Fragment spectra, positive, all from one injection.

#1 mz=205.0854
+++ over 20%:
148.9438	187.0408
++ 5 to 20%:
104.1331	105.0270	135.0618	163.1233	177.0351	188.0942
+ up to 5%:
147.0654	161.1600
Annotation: Tentative composition C12H13O3+. A better scan would help confirm this. Some main peaks are unassigned, so the spectrum may be mixed. Observed at 334 s.

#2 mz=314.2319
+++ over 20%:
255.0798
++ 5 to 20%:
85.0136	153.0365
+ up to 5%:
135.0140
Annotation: Tentative composition C17H32NO4+. A better scan would help confirm this. Some main peaks are unassigned, so the spectrum may be mixed. Observed at 183 s.

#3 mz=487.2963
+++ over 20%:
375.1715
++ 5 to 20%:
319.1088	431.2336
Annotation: Fragment formulas: 431.2336 C25H36O4P+, 375.1715 C21H28O4P+, 319.1088 C17H20O4P+. [M+H]+ of C29H43O4P; best candidate, uncertain: CC(C)(C)c1cc2c(c(C(C)(C)C)c1)OP(=O)(O)Oc1c(cc(C(C)(C)C)cc1C(C)(C)C)C2. Estimated probability 0.53. Observed at 298 s.
Candidates for C29H43O4P [M+H]+, with the chance of each: CC(C)(C)c1cc2c(c(C(C)(C)C)c1)OP(=O)(O)Oc1c(cc(C(C)(C)C)cc1C(C)(C)C)C2 (0.53) | CC(C)(C)c1ccc2c(C(C)(C)C)c1Cc1c(C(C)(C)C)ccc(c1C(C)(C)C)OP(=O)(O)O2 (0.04) | COP1(=O)Oc2c(cc(C(C)(C)C)cc2C(C)(C)C)-c2cc(C(C)(C)C)cc(C(C)(C)C)c2O1 (0.04) | CC(C)(C)c1cc2c(c(C(C)(C)C)c1)Cc1c(cc(C(C)(C)C)cc1C(C)(C)C)OP(=O)(O)O2 (0.04) | other (0.35)

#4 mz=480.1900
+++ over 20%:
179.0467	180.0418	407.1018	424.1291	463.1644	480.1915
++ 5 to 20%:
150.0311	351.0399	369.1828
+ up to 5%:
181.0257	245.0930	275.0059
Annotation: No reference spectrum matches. No confident formula. Mass differences fit NH3 to 463.1644, C4H8 to 424.1291. Observed at 254 s.

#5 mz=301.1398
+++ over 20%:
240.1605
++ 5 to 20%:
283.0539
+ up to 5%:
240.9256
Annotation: Composition C16H22NaO4+; not identified further. This ion alone may not settle the call. Observed at 336 s.

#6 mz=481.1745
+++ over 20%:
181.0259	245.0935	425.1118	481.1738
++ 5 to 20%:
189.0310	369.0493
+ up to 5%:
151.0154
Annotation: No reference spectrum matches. Candidate ion formulas, none certain: C20H35O9P2+ (score 0.17, explains 100%). Mass differences fit C4H8 to 425.1118. Observed at 184 s.

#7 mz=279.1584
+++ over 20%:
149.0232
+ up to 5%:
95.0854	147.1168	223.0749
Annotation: [M+H]+ of C16H22O4; a weak lead is Dibutyl phthalate, CCCCOC(=O)c1ccccc1C(=O)OCCCC or something close to it. Class: Benzene and substituted derivatives. Estimated probability 0.51. Observed at 274 s.
Candidates for C16H22O4 [M+H]+, with the chance of each: Dibutyl phthalate, CCCCOC(=O)c1ccccc1C(=O)OCCCC (0.51) | Diisobutyl phthalate, CC(C)COC(=O)c1ccccc1C(=O)OCC(C)C (0.07) | MEHP, CCCCC(CC)COC(=O)c1ccccc1C(=O)O (0.05) | other (0.37)

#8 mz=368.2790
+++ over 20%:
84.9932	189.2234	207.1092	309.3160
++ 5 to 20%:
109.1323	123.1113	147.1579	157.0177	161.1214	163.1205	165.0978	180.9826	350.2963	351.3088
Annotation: Tentative composition C21H38NO4+. A better scan would help confirm this. Some main peaks are unassigned, so the spectrum may be mixed. Observed at 244 s.

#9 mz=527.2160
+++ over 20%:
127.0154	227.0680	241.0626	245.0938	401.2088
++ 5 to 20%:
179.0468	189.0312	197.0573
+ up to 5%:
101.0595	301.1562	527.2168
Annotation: Peaks explained: 401.2088 C20H34O6P+, 245.0938 C11H18O4P+, 227.0680 C7H16O6P+, 127.0154 C2H8O4P+. Ion C22H41O10P2+, likely [M+H]+ of C22H40O10P2; structure open. Estimated probability 0.81. Observed at 256 s.
Candidates for C22H40O10P2 [M+H]+, with the chance of each: COP(=O)(OC)OCC(CO)(CO)COP(=O)(OC)Oc1ccc(C(C)(C)C)cc1C(C)(C)C (in silico) (0.14) | other (0.86)

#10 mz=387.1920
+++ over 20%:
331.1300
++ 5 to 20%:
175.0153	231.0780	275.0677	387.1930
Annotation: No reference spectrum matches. Candidate ion formulas, none certain: C19H32O6P+ (score 0.60, explains 100%); C24H28NaO3+ (score 0.10, explains 100%). If C19H32O6P+: assigned ions: 331.1300 C15H24O6P+, 275.0677 C11H16O6P+, 175.0153 C6H8O4P+. Mass differences fit C4H8 to 331.1300. Observed at 277 s.

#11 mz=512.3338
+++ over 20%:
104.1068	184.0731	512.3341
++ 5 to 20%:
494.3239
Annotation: Fragments: 494.3239 C24H49NO7P+, 184.0731 C5H15NO4P+, 104.1068 C5H14NO+. A weak lead: LPC 16:0;O, C24H50NO8P, [M+H]+. Estimated probability 0.99. Observed at 214 s.

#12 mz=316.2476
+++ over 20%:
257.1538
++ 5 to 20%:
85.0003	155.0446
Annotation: Composition C17H34NO4+; not identified further. A better scan would help confirm this. Some main peaks are unassigned, so the spectrum may be mixed. Observed at 207 s.

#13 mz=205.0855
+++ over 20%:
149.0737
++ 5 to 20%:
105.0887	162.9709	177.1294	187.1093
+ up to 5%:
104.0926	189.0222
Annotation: Tentative composition C12H13O3+. A better scan would help confirm this. Some main peaks are unassigned, so the spectrum may be mixed. Observed at 309 s.

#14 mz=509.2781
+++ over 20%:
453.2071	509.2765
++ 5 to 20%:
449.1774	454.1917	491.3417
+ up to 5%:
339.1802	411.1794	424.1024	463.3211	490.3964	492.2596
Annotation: Tentative composition C29H43NaO4P+. This ion alone may not settle the call. Observed at 339 s.

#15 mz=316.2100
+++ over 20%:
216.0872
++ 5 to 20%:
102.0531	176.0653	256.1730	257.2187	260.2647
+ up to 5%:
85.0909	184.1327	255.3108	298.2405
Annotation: Ion C16H30NO5+, likely [M+H]+ of C16H29NO5; structure open. A better scan would help confirm this. Estimated probability 0.72. Observed at 186 s.
Candidates for C16H29NO5 [M+H]+, with the chance of each: COC(=O)CCC(=O)OCCN1C(C)(C)CC(O)CC1(C)C (0.26) | C=C(CC(=O)OC)OOCCN1C(C)(C)CC(O)CC1(C)C (0.12) | other (0.62)

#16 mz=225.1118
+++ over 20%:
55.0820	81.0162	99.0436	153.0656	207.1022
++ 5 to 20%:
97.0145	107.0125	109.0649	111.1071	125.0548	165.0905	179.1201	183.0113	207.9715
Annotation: Peaks explained: 207.1022 C12H15O3+, 165.0905 C10H13O2+, 109.0649 C7H9O+, 99.0436 C5H7O2+. Tentative composition C12H17O4+. Some main peaks are unassigned, so the spectrum may be mixed. Observed at 222 s.

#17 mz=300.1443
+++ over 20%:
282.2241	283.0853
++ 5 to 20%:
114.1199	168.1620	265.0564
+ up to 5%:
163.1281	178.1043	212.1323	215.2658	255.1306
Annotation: Tentative composition C14H22NO6+. A better scan would help confirm this. Some main peaks are unassigned, so the spectrum may be mixed. Observed at 236 s.

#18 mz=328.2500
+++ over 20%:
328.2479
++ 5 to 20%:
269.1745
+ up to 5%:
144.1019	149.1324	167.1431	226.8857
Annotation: Tentative composition C18H34NO4+. Estimated probability 0.80. Observed at 200 s.

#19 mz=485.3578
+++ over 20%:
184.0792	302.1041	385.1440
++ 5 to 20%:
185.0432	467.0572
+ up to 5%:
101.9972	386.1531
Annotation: Tentative composition C26H49N2O6+. A better scan would help confirm this. Some main peaks are unassigned, so the spectrum may be mixed. Observed at 209 s.

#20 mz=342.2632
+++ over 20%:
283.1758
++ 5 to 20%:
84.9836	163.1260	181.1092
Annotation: Tentative composition C19H36NO4+. A better scan would help confirm this. Observed at 225 s.

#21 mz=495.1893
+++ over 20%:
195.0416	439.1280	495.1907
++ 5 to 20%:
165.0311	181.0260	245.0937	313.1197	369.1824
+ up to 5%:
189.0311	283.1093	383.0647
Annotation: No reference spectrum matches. Candidate ion formulas, none certain: C21H37O9P2+ (score 0.87, explains 100%). If right, neutral C21H36O9P2, [M+H]+. If C21H37O9P2+: peaks explained: 439.1280 C17H29O9P2+, 195.0416 C6H12O5P+. Mass differences fit C4H8 to 439.1280. Observed at 278 s.

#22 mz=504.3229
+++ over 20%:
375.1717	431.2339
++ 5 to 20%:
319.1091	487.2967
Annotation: Peaks explained: 487.2967 C29H44O4P+, 431.2339 C25H36O4P+, 375.1717 C21H28O4P+, 319.1091 C17H20O4P+. Tentative composition C29H47NO4P+. Estimated probability 0.59. Observed at 297 s.
Candidates for C29H43O4P [M+NH4]+, with the chance of each: CC(C)(C)c1cc2c(c(C(C)(C)C)c1)OP(=O)(O)Oc1c(cc(C(C)(C)C)cc1C(C)(C)C)C2 (0.47) | other (0.53)

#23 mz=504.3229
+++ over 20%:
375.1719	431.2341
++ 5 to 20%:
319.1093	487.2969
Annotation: Fragment formulas: 487.2969 C29H44O4P+, 431.2341 C25H36O4P+, 375.1719 C21H28O4P+, 319.1093 C17H20O4P+. Tentative composition C29H47NO4P+. Estimated probability 0.59. Observed at 343 s.
Candidates for C29H43O4P [M+NH4]+, with the chance of each: CC(C)(C)c1cc2c(c(C(C)(C)C)c1)OP(=O)(O)Oc1c(cc(C(C)(C)C)cc1C(C)(C)C)C2 (0.47) | other (0.53)

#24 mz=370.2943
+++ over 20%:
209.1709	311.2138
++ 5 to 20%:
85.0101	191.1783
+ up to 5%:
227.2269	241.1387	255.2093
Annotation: Tentative composition C21H40NO4+. A better scan would help confirm this. Some main peaks are unassigned, so the spectrum may be mixed. Observed at 304 s.

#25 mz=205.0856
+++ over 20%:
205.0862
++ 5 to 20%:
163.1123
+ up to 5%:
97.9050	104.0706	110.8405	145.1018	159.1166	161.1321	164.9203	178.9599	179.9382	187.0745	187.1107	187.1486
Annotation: Tentative composition C12H13O3+. A better scan would help confirm this. Observed at 189 s.

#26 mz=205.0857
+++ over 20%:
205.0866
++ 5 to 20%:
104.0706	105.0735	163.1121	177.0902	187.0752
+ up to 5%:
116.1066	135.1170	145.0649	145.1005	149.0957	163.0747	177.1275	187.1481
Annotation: Tentative composition C12H13O3+. A better scan would help confirm this. Observed at 217 s.

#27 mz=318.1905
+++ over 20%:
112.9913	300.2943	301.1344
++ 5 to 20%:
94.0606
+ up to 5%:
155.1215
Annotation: Tentative composition C15H28NO6+. A better scan would help confirm this. Some main peaks are unassigned, so the spectrum may be mixed. Observed at 227 s.

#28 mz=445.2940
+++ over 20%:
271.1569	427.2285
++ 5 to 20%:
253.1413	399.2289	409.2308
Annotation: Composition C27H41O5+; not identified further. A better scan would help confirm this. Some main peaks are unassigned, so the spectrum may be mixed. Observed at 216 s.

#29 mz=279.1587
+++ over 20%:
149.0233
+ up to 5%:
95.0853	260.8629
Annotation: Fragments: 149.0233 C8H5O3+, 95.0853 C7H11+. [M+H]+ of C16H22O4; a weak lead is Dibutyl phthalate, CCCCOC(=O)c1ccccc1C(=O)OCCCC or something close to it. Estimated probability 0.52. Observed at 246 s.
Candidates for C16H22O4 [M+H]+, with the chance of each: Dibutyl phthalate, CCCCOC(=O)c1ccccc1C(=O)OCCCC (0.52) | Diisobutyl phthalate, CC(C)COC(=O)c1ccccc1C(=O)OCC(C)C (0.07) | MEHP, CCCCC(CC)COC(=O)c1ccccc1C(=O)O (0.05) | other (0.36)

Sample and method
Organism: Homo sapiens
Instrument: LTQ Velos ETD
Preparation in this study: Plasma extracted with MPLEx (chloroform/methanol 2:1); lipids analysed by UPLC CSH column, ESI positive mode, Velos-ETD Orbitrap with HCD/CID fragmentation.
Method: LC-MS/MS lipidomics, positive mode
Clinical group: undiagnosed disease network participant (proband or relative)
Material: blood plasma
Data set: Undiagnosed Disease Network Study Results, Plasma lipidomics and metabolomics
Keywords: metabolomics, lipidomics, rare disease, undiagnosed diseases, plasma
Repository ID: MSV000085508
